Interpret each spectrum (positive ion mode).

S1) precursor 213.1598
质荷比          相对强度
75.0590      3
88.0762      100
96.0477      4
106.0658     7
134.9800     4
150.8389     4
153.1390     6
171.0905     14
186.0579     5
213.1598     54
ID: Ion formula probably C11H21N2O2+. This spectrum alone may not be enough to confirm it. RT = 0.8 min.
Ranked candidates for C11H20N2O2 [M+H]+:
  N-cyclohexylmorpholine-4-carboxamide, O=C(NC1CCCCC1)N1CCOCC1 0.31
  other 0.69
Peak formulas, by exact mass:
  m/z 88.0762 C4H10NO+
  m/z 106.0658 C7H8N+
  m/z 153.1390 C9H17N2+
  m/z 213.1598 C11H21N2O2+ (precursor)

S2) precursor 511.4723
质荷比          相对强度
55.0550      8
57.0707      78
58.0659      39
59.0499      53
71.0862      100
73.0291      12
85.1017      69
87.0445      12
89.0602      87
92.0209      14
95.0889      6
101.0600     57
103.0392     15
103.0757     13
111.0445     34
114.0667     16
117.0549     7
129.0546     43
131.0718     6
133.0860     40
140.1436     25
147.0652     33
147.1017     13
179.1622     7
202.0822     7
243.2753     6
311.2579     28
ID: Ion formula probably C32H63O4+. Likely class: Fatty Acyls. RT = 1.7 min.
Peak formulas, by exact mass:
  m/z 55.0550 C4H7+
  m/z 57.0707 C4H9+
  m/z 59.0499 C3H7O+
  m/z 71.0862 C5H11+
  m/z 73.0291 C3H5O2+
  m/z 85.1017 C6H13+
  m/z 87.0445 C4H7O2+
  m/z 101.0600 C5H9O2+
  m/z 103.0392 C4H7O3+
  m/z 103.0757 C5H11O2+
  m/z 111.0445 C6H7O2+
  m/z 117.0549 C5H9O3+
  m/z 129.0546 C6H9O3+
  m/z 147.0652 C6H11O4+
  m/z 147.1017 C7H15O3+

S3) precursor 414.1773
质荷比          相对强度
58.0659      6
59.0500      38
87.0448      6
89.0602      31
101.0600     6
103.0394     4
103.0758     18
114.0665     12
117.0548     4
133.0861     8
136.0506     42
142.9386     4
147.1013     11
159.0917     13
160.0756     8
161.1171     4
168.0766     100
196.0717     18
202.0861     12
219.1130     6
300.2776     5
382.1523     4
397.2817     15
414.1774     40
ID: Ion formula probably C20H24N5O5+. RT = 1.7 min.
Peak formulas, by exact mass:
  m/z 58.0659 C3H8N+
  m/z 59.0500 C3H7O+
  m/z 87.0448 C4H7O2+
  m/z 101.0600 C5H9O2+
  m/z 103.0758 C5H11O2+
  m/z 114.0665 C4H8N3O+
  m/z 117.0548 C5H9O3+
  m/z 136.0506 C6H6N3O+
  m/z 147.1013 C7H15O3+
  m/z 159.0917 C10H11N2+
  m/z 160.0756 C10H10NO+
  m/z 161.1171 C8H17O3+
  m/z 168.0766 C7H10N3O2+
  m/z 196.0717 C8H10N3O3+
  m/z 202.0861 C12H12NO2+
  m/z 219.1130 C12H15N2O2+
  m/z 414.1774 C20H24N5O5+ (precursor)

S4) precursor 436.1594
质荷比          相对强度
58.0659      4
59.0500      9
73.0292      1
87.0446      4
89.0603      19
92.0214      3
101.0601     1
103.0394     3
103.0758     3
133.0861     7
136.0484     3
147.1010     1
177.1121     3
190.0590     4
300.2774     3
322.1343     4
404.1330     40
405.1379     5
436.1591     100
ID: By mass alone: 133.0861 C6H13O3+, 103.0758 C5H11O2+, 103.0394 C4H7O3+, 89.0603 C4H9O2+, 87.0446 C4H7O2+. No confident formula. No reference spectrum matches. RT = 1.8 min

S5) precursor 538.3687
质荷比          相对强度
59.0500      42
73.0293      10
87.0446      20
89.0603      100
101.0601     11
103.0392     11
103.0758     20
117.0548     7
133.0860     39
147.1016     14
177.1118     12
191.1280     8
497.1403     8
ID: By mass alone: 147.1016 C7H15O3+, 133.0860 C6H13O3+, 117.0548 C5H9O3+, 103.0758 C5H11O2+, 103.0392 C4H7O3+, 101.0601 C5H9O2+, 89.0603 C4H9O2+, 87.0446 C4H7O2+. No confident formula. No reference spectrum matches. RT = 1.8 min

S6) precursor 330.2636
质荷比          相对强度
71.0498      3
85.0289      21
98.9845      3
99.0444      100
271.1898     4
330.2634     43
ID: The ion is C18H36NO4+. Likely class: Fatty Acyls. This scan alone may not settle the call. RT = 2.0 min.
Peak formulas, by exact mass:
  m/z 85.0289 C4H5O2+
  m/z 99.0444 C5H7O2+
  m/z 330.2634 C18H36NO4+ (precursor)

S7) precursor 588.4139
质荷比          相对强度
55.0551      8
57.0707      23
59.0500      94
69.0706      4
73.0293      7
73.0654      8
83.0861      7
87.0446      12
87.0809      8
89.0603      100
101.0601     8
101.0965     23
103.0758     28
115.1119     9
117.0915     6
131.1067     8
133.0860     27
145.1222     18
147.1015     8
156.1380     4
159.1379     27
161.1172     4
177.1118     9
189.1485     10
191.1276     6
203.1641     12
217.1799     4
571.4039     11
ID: By mass alone: 133.0860 C6H13O3+, 131.1067 C7H15O2+, 117.0915 C6H13O2+, 115.1119 C7H15O+, 103.0758 C5H11O2+, 101.0965 C6H13O+, 101.0601 C5H9O2+, 89.0603 C4H9O2+, 87.0809 C5H11O+, 87.0446 C4H7O2+, 83.0861 C6H11+, 73.0654 C4H9O+. No confident formula. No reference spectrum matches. RT = 2.1 min

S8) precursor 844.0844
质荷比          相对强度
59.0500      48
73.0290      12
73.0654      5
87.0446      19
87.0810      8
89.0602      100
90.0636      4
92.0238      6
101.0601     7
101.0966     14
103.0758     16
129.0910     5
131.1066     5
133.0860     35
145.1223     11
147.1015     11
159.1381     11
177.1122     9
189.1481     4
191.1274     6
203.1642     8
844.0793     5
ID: By mass alone: 159.1381 C9H19O2+, 145.1223 C8H17O2+, 133.0860 C6H13O3+, 131.1066 C7H15O2+, 103.0758 C5H11O2+, 101.0966 C6H13O+, 101.0601 C5H9O2+, 89.0602 C4H9O2+, 87.0810 C5H11O+, 87.0446 C4H7O2+, 73.0654 C4H9O+, 73.0290 C3H5O2+. No confident formula. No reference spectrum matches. RT = 2.1 min

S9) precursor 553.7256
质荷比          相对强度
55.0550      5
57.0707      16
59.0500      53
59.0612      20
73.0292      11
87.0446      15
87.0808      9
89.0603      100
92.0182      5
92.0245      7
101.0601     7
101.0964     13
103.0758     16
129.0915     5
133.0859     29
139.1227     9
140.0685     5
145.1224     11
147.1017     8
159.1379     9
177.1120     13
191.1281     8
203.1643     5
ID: By mass alone: 147.1017 C7H15O3+, 145.1224 C8H17O2+, 133.0859 C6H13O3+, 129.0915 C7H13O2+, 103.0758 C5H11O2+, 101.0964 C6H13O+, 101.0601 C5H9O2+, 92.0245 C4H2N3+, 89.0603 C4H9O2+, 87.0808 C5H11O+, 87.0446 C4H7O2+. No confident formula. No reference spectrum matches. RT = 2.1 min

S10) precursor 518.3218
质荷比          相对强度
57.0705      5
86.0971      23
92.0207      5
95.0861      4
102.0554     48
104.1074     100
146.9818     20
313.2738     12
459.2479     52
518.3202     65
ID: By mass alone: 104.1074 C5H14NO+, 102.0554 C4H8NO2+, 86.0971 C5H12N+. No confident formula. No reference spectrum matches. RT = 4.4 min

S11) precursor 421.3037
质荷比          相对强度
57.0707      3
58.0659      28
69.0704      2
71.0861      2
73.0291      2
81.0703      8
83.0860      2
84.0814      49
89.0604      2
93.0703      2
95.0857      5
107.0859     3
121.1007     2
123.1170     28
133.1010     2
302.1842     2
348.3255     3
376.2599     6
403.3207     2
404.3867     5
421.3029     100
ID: [M+Na]+ of C22H42N2O4; probably methyl (2S)-5-amino-2-(hexadecanoylamino)-5-oxopentanoate, CCCCCCCCCCCCCCCC(=O)NC(CCC(N)=O)C(=O)OC or a near isomer. Likely class: Carboxylic acids and derivatives. This ion alone may not settle the call. RT = 4.5 min.
Peak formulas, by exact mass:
  m/z 57.0707 C4H9+
  m/z 58.0659 C3H8N+
  m/z 71.0861 C5H11+
  m/z 81.0703 C6H9+
  m/z 84.0814 C5H10N+
  m/z 95.0857 C7H11+
  m/z 107.0859 C8H11+
  m/z 123.1170 C9H15+
  m/z 421.3029 C22H42N2NaO4+ (precursor)

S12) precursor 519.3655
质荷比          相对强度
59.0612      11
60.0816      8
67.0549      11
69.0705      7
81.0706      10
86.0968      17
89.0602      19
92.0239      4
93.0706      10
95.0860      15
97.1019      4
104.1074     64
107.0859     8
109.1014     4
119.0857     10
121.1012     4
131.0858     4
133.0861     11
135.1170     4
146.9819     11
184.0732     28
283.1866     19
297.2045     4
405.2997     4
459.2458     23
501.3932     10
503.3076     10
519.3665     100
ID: By mass alone: 135.1170 C10H15+, 133.0861 C6H13O3+, 131.0858 C10H11+, 121.1012 C9H13+, 119.0857 C9H11+, 109.1014 C8H13+, 107.0859 C8H11+, 104.1074 C5H14NO+, 97.1019 C7H13+, 95.0860 C7H11+, 93.0706 C7H9+, 89.0602 C4H9O2+, 86.0968 C5H12N+, 81.0706 C6H9+, 69.0705 C5H9+, 67.0549 C5H7+. No confident formula. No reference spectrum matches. RT = 4.9 min

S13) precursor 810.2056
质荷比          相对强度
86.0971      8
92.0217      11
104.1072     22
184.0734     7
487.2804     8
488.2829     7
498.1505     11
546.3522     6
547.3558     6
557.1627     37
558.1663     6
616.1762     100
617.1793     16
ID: By mass alone: 104.1072 C5H14NO+, 86.0971 C5H12N+. No confident formula. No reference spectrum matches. RT = 4.9 min

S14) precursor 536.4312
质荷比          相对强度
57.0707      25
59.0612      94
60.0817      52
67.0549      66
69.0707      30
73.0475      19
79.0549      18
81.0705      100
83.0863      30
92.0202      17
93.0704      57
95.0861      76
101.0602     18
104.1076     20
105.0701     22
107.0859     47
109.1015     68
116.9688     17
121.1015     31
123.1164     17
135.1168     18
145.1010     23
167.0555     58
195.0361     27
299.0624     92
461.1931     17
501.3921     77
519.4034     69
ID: Ion formula probably C32H58NO5+. RT = 6.1 min.
Peak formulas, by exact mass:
  m/z 57.0707 C4H9+
  m/z 60.0817 C3H10N+
  m/z 67.0549 C5H7+
  m/z 69.0707 C5H9+
  m/z 79.0549 C6H7+
  m/z 81.0705 C6H9+
  m/z 83.0863 C6H11+
  m/z 93.0704 C7H9+
  m/z 95.0861 C7H11+
  m/z 101.0602 C5H9O2+
  m/z 104.1076 C5H14NO+
  m/z 105.0701 C8H9+
  m/z 107.0859 C8H11+
  m/z 109.1015 C8H13+
  m/z 121.1015 C9H13+
  m/z 123.1164 C9H15+
  m/z 135.1168 C10H15+
  m/z 145.1010 C11H13+

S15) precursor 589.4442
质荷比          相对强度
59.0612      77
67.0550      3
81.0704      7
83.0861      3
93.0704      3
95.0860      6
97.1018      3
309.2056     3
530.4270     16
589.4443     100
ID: By mass alone: 95.0860 C7H11+, 81.0704 C6H9+. No confident formula. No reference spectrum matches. RT = 6.9 min

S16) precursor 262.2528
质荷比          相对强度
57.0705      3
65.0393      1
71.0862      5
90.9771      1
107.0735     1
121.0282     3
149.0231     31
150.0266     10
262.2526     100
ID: By mass alone: 71.0862 C5H11+, 57.0705 C4H9+. No confident formula. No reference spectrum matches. RT = 6.9 min

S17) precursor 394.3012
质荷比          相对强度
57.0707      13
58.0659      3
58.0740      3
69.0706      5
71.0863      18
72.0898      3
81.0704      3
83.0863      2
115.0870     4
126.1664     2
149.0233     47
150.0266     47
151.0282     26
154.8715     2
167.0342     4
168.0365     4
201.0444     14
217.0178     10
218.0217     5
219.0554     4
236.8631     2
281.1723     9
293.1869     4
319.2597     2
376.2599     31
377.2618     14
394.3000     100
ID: By mass alone: 115.0870 C5H11N2O+, 81.0704 C6H9+, 71.0863 C5H11+, 69.0706 C5H9+. No confident formula. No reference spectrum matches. RT = 7.1 min

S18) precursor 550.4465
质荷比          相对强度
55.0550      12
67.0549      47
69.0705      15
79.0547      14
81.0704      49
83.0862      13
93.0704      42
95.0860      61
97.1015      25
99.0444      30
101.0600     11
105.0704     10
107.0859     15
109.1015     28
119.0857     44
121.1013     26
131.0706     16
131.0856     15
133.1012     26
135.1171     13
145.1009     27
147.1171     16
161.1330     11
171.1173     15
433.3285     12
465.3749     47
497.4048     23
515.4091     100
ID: C33H60NO5+; most likely C33H56O5 as [M+NH4]+. No structure assigned. RT = 7.2 min.
Peak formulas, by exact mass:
  m/z 55.0550 C4H7+
  m/z 67.0549 C5H7+
  m/z 69.0705 C5H9+
  m/z 79.0547 C6H7+
  m/z 81.0704 C6H9+
  m/z 83.0862 C6H11+
  m/z 93.0704 C7H9+
  m/z 95.0860 C7H11+
  m/z 97.1015 C7H13+
  m/z 99.0444 C5H7O2+
  m/z 101.0600 C5H9O2+
  m/z 105.0704 C8H9+
  m/z 107.0859 C8H11+
  m/z 109.1015 C8H13+
  m/z 119.0857 C9H11+
  m/z 121.1013 C9H13+
  m/z 131.0706 C6H11O3+
  m/z 131.0856 C10H11+
  m/z 133.1012 C10H13+
  m/z 135.1171 C10H15+
  m/z 145.1009 C11H13+
  m/z 147.1171 C11H15+
  m/z 161.1330 C12H17+
  m/z 171.1173 C13H15+
  m/z 465.3749 C32H49O2+

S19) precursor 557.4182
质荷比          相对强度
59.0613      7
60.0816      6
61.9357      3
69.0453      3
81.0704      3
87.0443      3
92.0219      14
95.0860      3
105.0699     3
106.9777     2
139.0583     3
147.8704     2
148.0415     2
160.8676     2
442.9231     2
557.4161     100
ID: By mass alone: 105.0699 C8H9+, 95.0860 C7H11+, 87.0443 C4H7O2+, 81.0704 C6H9+, 69.0453 C3H5N2+. No confident formula. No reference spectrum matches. RT = 8.2 min

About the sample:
Organism: Homo sapiens
Acquired on: Q-Exactive MS
Study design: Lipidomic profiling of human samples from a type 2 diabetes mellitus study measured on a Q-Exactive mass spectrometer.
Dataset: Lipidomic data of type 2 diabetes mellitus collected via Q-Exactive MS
